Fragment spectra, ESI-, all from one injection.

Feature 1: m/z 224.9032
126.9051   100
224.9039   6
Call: Likely inorganic or metal-containing ion. (p = 0.65). Retention time: 11.7 min. Collision energy 37.

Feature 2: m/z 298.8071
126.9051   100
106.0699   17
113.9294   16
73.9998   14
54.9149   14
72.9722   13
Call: Likely inorganic or metal-containing ion. (p = 0.65). Retention time: 11.7 min. Collision energy 37.

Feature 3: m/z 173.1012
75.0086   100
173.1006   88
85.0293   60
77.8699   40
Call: Likely formula C8H15NO3 ([M-H]-, ion C8H14NO3-). What was isolated is the M+1 isotope of that ion. (p = 0.87). Retention time: 11.8 min. Collision energy 37.

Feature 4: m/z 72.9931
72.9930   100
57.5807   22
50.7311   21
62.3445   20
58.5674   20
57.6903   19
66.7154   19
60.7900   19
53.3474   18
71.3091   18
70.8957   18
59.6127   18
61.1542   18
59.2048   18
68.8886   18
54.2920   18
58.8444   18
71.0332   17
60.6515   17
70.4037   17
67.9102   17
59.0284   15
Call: Composition C2HO3-; not identified further. Some main peaks are unassigned, so the spectrum may be mixed. Retention time: 11.9 min. Collision energy 37.

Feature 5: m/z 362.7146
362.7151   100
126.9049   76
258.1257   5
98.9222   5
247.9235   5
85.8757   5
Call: Likely inorganic or metal-containing ion. (p = 0.65). Retention time: 11.9 min. Collision energy 37.

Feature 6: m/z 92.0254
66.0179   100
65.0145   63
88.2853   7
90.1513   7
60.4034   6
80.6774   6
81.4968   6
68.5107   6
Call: Likely formula C4H3N3 ([M-H]-, ion C4H2N3-). Some main peaks are unassigned, so the spectrum may be mixed. Retention time: 12.1 min. Collision energy 37.

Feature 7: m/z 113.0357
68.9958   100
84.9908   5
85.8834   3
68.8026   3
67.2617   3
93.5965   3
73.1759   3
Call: Likely formula C4H6N2O2 ([M-H]-, ion C4H5N2O2-). Some main peaks are unassigned, so the spectrum may be mixed. The spectrum may be mixed. Retention time: 12.1 min. Collision energy 37.

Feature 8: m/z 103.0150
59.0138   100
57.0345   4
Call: Likely formula C2H4N2O3 ([M-H]-, ion C2H3N2O3-). The spectrum may be mixed. Retention time: 12.1 min. Collision energy 37.

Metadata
Source: Mus musculus
Acquired on: Thermo Q Exactive Plus Orbitrap
Genotype: GLS2 knockout
Material: primary hepatocytes
Time: 60 min after glutamine
Treatment: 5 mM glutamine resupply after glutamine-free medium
This injection: chromatography: Other; HILICpak VT50 2D column (150 mm x 2.0 mm, 5 µm particle size, Shodex, Japan)
Project: GLS2KO vs WT mouse hepatocytes
